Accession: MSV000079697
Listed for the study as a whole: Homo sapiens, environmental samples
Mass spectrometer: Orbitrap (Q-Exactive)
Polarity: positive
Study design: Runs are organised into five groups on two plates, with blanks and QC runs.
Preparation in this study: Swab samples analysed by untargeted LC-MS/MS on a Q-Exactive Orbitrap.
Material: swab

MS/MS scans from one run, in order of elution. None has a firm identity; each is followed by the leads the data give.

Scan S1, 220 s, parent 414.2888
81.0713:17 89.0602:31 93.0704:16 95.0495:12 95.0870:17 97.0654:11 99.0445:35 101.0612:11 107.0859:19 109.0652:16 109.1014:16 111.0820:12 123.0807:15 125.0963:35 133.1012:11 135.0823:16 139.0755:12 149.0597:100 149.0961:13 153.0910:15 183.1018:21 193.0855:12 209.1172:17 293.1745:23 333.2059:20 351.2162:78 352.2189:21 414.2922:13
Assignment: Small ions: 149.0961 C10H13O+, 133.1012 C10H13+, 125.0963 C8H13O+, 123.0807 C8H11O+, 109.1014 C8H13+, 109.0652 C7H9O+, 107.0859 C8H11+, 99.0445 C5H7O2+, 97.0654 C6H9O+, 95.0495 C6H7O+, 93.0704 C7H9+, 89.0602 C4H9O2+. Possible markers: 89.0602 (polyethylene glycol unit). No confident formula. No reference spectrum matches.

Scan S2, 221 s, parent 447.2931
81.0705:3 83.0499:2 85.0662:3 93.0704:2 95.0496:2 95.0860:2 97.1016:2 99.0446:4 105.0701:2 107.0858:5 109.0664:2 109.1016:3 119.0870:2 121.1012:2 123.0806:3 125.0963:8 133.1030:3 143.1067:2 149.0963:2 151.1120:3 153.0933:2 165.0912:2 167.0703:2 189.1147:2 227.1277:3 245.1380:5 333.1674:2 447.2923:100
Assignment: Ion C21H44NaO8+, likely [M+Na]+ of C21H44O8; structure open. Another ion of the same compound would help confirm this.
Peak assignments: 447.2923 precursor | 245.1380 C12H21O5+ | 227.1277 C12H19O4+ | 167.0703 C9H11O3+ | 165.0912 C10H13O2+ | 151.1120 C10H15O+ | 149.0963 C10H13O+ | 143.1067 C8H15O2+ | 125.0963 C8H13O+ | 123.0806 C8H11O+ | 121.1012 C9H13+ | 109.1016 C8H13+ | 107.0858 C8H11+ | 105.0701 C8H9+ | 99.0446 C5H7O2+ | 97.1016 C7H13+ | 95.0860 C7H11+ | 95.0496 C6H7O+ | 93.0704 C7H9+ | 83.0499 C5H7O+ | 81.0705 C6H9+

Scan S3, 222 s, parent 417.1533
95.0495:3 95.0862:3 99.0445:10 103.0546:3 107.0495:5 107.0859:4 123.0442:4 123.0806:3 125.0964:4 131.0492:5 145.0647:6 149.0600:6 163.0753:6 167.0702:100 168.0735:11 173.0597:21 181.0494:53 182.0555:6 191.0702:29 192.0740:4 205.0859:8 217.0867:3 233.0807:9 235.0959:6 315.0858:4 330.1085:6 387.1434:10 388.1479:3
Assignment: [M+H-H2O]+ of C22H26O9; best candidate, uncertain: Ciwujiatone, COc1cc(C(=O)C2COC(c3cc(OC)c(O)c(OC)c3)C2CO)cc(OC)c1O. Class: Furanoid lignans.
Candidates for C22H26O9 [M+H-H2O]+, with the chance of each: Ciwujiatone, COc1cc(C(=O)C2COC(c3cc(OC)c(O)c(OC)c3)C2CO)cc(OC)c1O: 56% | COc1cc(C2OCC3C2COC3(O)c2cc(OC)c(O)c(OC)c2)cc(OC)c1O (in silico): 3% | none of these: 41%
Peak assignments: 387.1434 C21H23O7+ (CH2O lost) | 235.0959 C13H15O4+ | 233.0807 C13H13O4+ | 205.0859 C12H13O3+ | 191.0702 C11H11O3+ | 181.0494 C9H9O4+ | 173.0597 C11H9O2+ | 167.0702 C9H11O3+ | 163.0753 C10H11O2+ | 149.0600 C9H9O2+ | 145.0647 C10H9O+ | 131.0492 C9H7O+ | 125.0964 C8H13O+ | 107.0495 C7H7O+ | 99.0445 C5H7O2+

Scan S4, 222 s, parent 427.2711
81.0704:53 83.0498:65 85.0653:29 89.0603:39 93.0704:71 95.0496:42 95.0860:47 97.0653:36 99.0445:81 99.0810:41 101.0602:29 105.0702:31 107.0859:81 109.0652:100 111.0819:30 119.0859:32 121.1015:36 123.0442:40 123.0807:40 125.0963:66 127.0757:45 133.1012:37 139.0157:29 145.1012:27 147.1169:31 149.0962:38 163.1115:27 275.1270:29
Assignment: Small ions: 149.0962 C10H13O+, 147.1169 C11H15+, 145.1012 C11H13+, 133.1012 C10H13+, 127.0757 C7H11O2+, 125.0963 C8H13O+, 123.0807 C8H11O+, 123.0442 C7H7O2+, 121.1015 C9H13+, 119.0859 C9H11+, 109.0652 C7H9O+, 107.0859 C8H11+, 105.0702 C8H9+, 101.0602 C5H9O2+, 99.0810 C6H11O+, 99.0445 C5H7O2+, 97.0653 C6H9O+, 95.0860 C7H11+, 95.0496 C6H7O+, 93.0704 C7H9+, 89.0603 C4H9O2+, 85.0653 C5H9O+, 83.0498 C5H7O+, 81.0704 C6H9+. Possible markers: 89.0603 (polyethylene glycol unit). Tentative formulas, best first: C23H39O7+ (100% of fragment height). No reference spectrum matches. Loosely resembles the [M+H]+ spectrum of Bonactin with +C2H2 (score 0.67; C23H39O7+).

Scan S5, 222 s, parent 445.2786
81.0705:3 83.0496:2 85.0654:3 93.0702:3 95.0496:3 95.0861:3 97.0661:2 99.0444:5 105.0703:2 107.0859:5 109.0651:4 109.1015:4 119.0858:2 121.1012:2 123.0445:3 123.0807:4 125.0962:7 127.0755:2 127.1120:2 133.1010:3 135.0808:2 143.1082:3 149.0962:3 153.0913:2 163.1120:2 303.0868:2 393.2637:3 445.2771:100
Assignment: Best ion formula, uncertain: C21H42NaO8+. Another ion of the same compound would help confirm this.
Peak assignments: 445.2771 precursor | 163.1120 C11H15O+ | 153.0913 C9H13O2+ | 149.0962 C10H13O+ | 135.0808 C9H11O+ | 133.1010 C10H13+ | 127.1120 C8H15O+ | 127.0755 C7H11O2+ | 125.0962 C8H13O+ | 123.0807 C8H11O+ | 123.0445 C7H7O2+ | 121.1012 C9H13+ | 119.0858 C9H11+ | 109.1015 C8H13+ | 109.0651 C7H9O+ | 107.0859 C8H11+ | 105.0703 C8H9+ | 99.0444 C5H7O2+ | 95.0861 C7H11+ | 95.0496 C6H7O+ | 93.0702 C7H9+ | 85.0654 C5H9O+ | 83.0496 C5H7O+ | 81.0705 C6H9+

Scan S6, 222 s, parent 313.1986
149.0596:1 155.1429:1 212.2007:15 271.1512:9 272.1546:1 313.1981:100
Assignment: Best ion formula, uncertain: C15H30NaO5+.

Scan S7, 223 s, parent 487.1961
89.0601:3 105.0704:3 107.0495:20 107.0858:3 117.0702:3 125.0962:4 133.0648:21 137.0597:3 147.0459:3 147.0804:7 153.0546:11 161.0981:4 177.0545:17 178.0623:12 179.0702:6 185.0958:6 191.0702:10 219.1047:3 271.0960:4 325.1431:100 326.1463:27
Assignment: Best ion formula, uncertain: C26H31O9+. This scan alone may not settle the call.
Peak assignments: 325.1431 C20H21O4+ | 271.0960 C16H15O4+ | 191.0702 C11H11O3+ | 185.0958 C13H13O+ | 179.0702 C10H11O3+ | 178.0623 C10H10O3+• | 177.0545 C10H9O3+ | 153.0546 C8H9O3+ | 147.0804 C10H11O+ | 133.0648 C9H9O+ | 125.0962 C8H13O+ | 107.0495 C7H7O+

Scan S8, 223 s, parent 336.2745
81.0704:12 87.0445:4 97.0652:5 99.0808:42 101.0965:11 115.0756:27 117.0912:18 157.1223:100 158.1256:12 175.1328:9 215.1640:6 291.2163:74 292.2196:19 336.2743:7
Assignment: Losses from the precursor: C2H7N to 291.2163. Tentative formulas, best first: C17H38NO5+ (83% of fragment height). Assuming C17H38NO5+: assigned ions: 291.2163 C15H31O5+, 175.1328 C9H19O3+, 157.1223 C9H17O2+, 117.0912 C6H13O2+, 115.0756 C6H11O2+, 101.0965 C6H13O+, 99.0808 C6H11O+, 97.0652 C6H9O+, 81.0704 C6H9+. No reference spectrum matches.

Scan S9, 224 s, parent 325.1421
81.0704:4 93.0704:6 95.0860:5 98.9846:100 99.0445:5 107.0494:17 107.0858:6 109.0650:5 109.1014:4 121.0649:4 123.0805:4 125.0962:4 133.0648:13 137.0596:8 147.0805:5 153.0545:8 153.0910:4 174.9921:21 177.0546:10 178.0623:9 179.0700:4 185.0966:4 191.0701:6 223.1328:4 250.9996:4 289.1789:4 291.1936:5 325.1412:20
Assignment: Best ion formula, uncertain: C20H21O4+. This scan alone may not settle the call. Much of the strong signal is not assigned to this ion.

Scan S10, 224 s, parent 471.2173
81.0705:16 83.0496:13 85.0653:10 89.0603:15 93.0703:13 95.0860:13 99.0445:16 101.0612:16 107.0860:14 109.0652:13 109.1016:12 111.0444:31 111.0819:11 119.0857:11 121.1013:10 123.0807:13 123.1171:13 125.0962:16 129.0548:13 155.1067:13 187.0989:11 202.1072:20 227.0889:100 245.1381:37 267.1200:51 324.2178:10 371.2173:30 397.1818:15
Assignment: Best ion formula, uncertain: C21H36NaO10+. This scan alone may not settle the call.
Peak assignments: 397.1818 C18H30NaO8+ (C3H6O2 lost) | 267.1200 C12H20NaO5+ | 245.1381 C12H21O5+ | 227.0889 C9H16NaO5+ | 155.1067 C9H15O2+ | 129.0548 C6H9O3+ | 125.0962 C8H13O+ | 123.1171 C9H15+ | 123.0807 C8H11O+ | 121.1013 C9H13+ | 119.0857 C9H11+ | 111.0444 C6H7O2+ | 109.1016 C8H13+ | 109.0652 C7H9O+ | 107.0860 C8H11+ | 99.0445 C5H7O2+ | 95.0860 C7H11+ | 93.0703 C7H9+ | 89.0603 C4H9O2+ | 85.0653 C5H9O+ | 83.0496 C5H7O+ | 81.0705 C6H9+

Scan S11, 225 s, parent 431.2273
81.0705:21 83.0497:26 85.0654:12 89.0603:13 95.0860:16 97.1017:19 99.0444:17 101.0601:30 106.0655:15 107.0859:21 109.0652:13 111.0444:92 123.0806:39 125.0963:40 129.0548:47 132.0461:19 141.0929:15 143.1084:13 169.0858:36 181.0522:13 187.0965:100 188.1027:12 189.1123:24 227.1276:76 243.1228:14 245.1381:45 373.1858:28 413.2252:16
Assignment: Ion C21H35O9+, likely [M+H]+ of C21H34O9; structure open.
Peak assignments: 373.1858 C18H29O8+ (C3H6O lost) | 245.1381 C12H21O5+ | 243.1228 C12H19O5+ | 227.1276 C12H19O4+ | 189.1123 C9H17O4+ | 187.0965 C9H15O4+ | 169.0858 C9H13O3+ | 129.0548 C6H9O3+ | 125.0963 C8H13O+ | 123.0806 C8H11O+ | 111.0444 C6H7O2+ | 109.0652 C7H9O+ | 107.0859 C8H11+ | 101.0601 C5H9O2+ | 99.0444 C5H7O2+ | 97.1017 C7H13+ | 95.0860 C7H11+ | 89.0603 C4H9O2+ | 85.0654 C5H9O+ | 83.0497 C5H7O+ | 81.0705 C6H9+

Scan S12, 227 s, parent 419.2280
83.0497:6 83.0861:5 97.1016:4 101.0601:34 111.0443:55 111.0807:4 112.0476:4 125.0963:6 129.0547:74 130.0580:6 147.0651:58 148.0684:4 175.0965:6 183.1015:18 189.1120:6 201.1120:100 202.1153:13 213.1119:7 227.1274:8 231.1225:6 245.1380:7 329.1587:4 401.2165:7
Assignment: Tentatively (AA-BD)2 linear, O=C(O)CCCCC(=O)OCCCCOC(=O)CCCCC(=O)OCCCCO or a related isomer (C20H34O9, [M+H]+).
Candidates for C20H34O9 [M+H]+, with the chance of each: (AA-BD)2 linear, O=C(O)CCCCC(=O)OCCCCOC(=O)CCCCC(=O)OCCCCO: 30% | none of these: 70%
Peak assignments: 401.2165 C20H33O8+ (H2O lost) | 329.1587 C16H25O7+ (C4H10O2 lost) | 245.1380 C12H21O5+ | 231.1225 C11H19O5+ | 227.1274 C12H19O4+ | 213.1119 C11H17O4+ | 201.1120 C10H17O4+ | 189.1120 C9H17O4+ | 183.1015 C10H15O3+ | 175.0965 C8H15O4+ | 147.0651 C6H11O4+ | 129.0547 C6H9O3+ | 125.0963 C8H13O+ | 111.0443 C6H7O2+ | 101.0601 C5H9O2+ | 97.1016 C7H13+ | 83.0861 C6H11+ | 83.0497 C5H7O+

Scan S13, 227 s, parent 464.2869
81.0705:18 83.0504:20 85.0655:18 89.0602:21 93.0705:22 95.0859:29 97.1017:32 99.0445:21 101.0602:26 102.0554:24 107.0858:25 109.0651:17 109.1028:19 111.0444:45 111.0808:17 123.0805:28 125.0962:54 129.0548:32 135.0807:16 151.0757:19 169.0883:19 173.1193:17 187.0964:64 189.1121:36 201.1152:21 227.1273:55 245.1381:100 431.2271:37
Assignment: Best ion formula, uncertain: C22H42NO9+. This scan alone may not settle the call.
Peak assignments: 245.1381 C12H21O5+ | 227.1273 C12H19O4+ | 201.1152 C13H15NO+• | 189.1121 C9H17O4+ | 187.0964 C9H15O4+ | 173.1193 C12H15N+• | 169.0883 C12H11N+• | 151.0757 C9H11O2+ | 135.0807 C9H11O+ | 129.0548 C6H9O3+ | 125.0962 C8H13O+ | 123.0805 C8H11O+ | 111.0808 C7H11O+ | 111.0444 C6H7O2+ | 109.0651 C7H9O+ | 107.0858 C8H11+ | 101.0602 C5H9O2+ | 99.0445 C5H7O2+ | 97.1017 C7H13+ | 95.0859 C7H11+ | 93.0705 C7H9+ | 89.0602 C4H9O2+ | 85.0655 C5H9O+ | 81.0705 C6H9+

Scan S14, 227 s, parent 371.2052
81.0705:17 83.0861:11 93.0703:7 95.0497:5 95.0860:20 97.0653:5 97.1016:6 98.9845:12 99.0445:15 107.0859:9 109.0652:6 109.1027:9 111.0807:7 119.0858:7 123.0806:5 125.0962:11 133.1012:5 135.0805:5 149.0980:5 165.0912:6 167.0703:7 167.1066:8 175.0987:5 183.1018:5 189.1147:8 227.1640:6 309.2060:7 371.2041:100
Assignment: Small ions: 135.0805 C9H11O+, 133.1012 C10H13+, 125.0962 C8H13O+, 123.0806 C8H11O+, 119.0858 C9H11+, 111.0807 C7H11O+, 109.0652 C7H9O+, 107.0859 C8H11+, 99.0445 C5H7O2+, 97.1016 C7H13+, 97.0653 C6H9O+, 95.0860 C7H11+, 95.0497 C6H7O+, 93.0703 C7H9+, 83.0861 C6H11+, 81.0705 C6H9+. Tentative formulas, best first: C19H31O7+ (85% of fragment height). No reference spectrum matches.

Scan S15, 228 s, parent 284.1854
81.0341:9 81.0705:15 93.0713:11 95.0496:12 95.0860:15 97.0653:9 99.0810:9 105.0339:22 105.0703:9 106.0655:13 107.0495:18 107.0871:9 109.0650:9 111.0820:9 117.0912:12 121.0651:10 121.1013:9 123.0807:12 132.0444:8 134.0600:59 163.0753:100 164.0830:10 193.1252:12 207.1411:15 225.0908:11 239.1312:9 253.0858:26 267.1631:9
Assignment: Best ion formula, uncertain: C15H26NO4+.
Peak assignments: 164.0830 C10H12O2+• | 123.0807 C8H11O+ | 121.1013 C9H13+ | 121.0651 C8H9O+ | 117.0912 C6H13O2+ | 109.0650 C7H9O+ | 107.0495 C7H7O+ | 105.0703 C8H9+ | 105.0339 C7H5O+ | 99.0810 C6H11O+ | 97.0653 C6H9O+ | 95.0860 C7H11+ | 95.0496 C6H7O+ | 81.0705 C6H9+ | 81.0341 C5H5O+

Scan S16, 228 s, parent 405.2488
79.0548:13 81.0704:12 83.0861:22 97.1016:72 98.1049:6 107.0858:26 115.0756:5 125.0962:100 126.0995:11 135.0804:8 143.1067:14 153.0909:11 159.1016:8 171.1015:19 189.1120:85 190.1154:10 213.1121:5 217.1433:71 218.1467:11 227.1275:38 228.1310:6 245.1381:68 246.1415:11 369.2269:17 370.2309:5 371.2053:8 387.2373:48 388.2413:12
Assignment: Best ion formula, uncertain: C20H37O8+.
Peak assignments: 387.2373 C20H35O7+ (H2O lost) | 371.2053 C19H31O7+ (CH6O lost) | 369.2269 C20H33O6+ (2 H2O lost) | 245.1381 C12H21O5+ | 227.1275 C12H19O4+ | 217.1433 C11H21O4+ | 213.1121 C11H17O4+ | 189.1120 C9H17O4+ | 171.1015 C9H15O3+ | 159.1016 C8H15O3+ | 153.0909 C9H13O2+ | 143.1067 C8H15O2+ | 135.0804 C9H11O+ | 125.0962 C8H13O+ | 115.0756 C6H11O2+ | 107.0858 C8H11+ | 97.1016 C7H13+ | 83.0861 C6H11+ | 81.0704 C6H9+ | 79.0548 C6H7+

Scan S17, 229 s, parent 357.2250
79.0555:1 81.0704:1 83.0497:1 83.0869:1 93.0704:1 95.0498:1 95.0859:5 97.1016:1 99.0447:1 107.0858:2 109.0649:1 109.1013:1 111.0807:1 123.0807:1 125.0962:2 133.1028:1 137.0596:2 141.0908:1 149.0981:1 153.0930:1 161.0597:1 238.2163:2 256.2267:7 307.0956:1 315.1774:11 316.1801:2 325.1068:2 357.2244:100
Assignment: Losses from the precursor: C3H6 to 315.1774. Small ions: 125.0962 C8H13O+, 123.0807 C8H11O+, 111.0807 C7H11O+, 109.1013 C8H13+, 109.0649 C7H9O+, 107.0858 C8H11+, 99.0447 C5H7O2+, 97.1016 C7H13+, 95.0859 C7H11+, 95.0498 C6H7O+, 93.0704 C7H9+, 83.0497 C5H7O+, 81.0704 C6H9+. No confident formula. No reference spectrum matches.

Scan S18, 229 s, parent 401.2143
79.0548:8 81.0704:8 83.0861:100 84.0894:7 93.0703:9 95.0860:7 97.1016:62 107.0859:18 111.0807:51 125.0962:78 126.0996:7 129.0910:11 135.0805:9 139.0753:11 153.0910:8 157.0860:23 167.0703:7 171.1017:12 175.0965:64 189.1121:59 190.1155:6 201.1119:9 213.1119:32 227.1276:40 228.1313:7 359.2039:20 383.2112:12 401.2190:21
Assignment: Best ion formula, uncertain: C20H33O8+.
Peak assignments: 401.2190 precursor | 227.1276 C12H19O4+ | 213.1119 C11H17O4+ | 201.1119 C10H17O4+ | 189.1121 C9H17O4+ | 175.0965 C8H15O4+ | 171.1017 C9H15O3+ | 167.0703 C9H11O3+ | 157.0860 C8H13O3+ | 153.0910 C9H13O2+ | 139.0753 C8H11O2+ | 135.0805 C9H11O+ | 129.0910 C7H13O2+ | 125.0962 C8H13O+ | 111.0807 C7H11O+ | 107.0859 C8H11+ | 97.1016 C7H13+ | 95.0860 C7H11+ | 93.0703 C7H9+ | 83.0861 C6H11+ | 81.0704 C6H9+ | 79.0548 C6H7+

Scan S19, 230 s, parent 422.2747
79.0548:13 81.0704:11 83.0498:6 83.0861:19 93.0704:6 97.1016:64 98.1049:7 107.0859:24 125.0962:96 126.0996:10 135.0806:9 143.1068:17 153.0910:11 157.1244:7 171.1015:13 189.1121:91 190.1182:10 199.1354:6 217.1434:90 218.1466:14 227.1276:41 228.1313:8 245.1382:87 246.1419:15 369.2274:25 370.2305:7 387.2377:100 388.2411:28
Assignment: Best ion formula, uncertain: C20H40NO8+.
Peak assignments: 387.2377 C20H35O7+ (H2O + NH3 lost) | 369.2274 C20H33O6+ (2 H2O + NH3 lost) | 245.1382 C12H21O5+ | 227.1276 C12H19O4+ | 217.1434 C11H21O4+ | 189.1121 C9H17O4+ | 171.1015 C9H15O3+ | 153.0910 C9H13O2+ | 143.1068 C8H15O2+ | 135.0806 C9H11O+ | 125.0962 C8H13O+ | 107.0859 C8H11+ | 97.1016 C7H13+ | 93.0704 C7H9+ | 83.0861 C6H11+ | 83.0498 C5H7O+ | 81.0704 C6H9+ | 79.0548 C6H7+
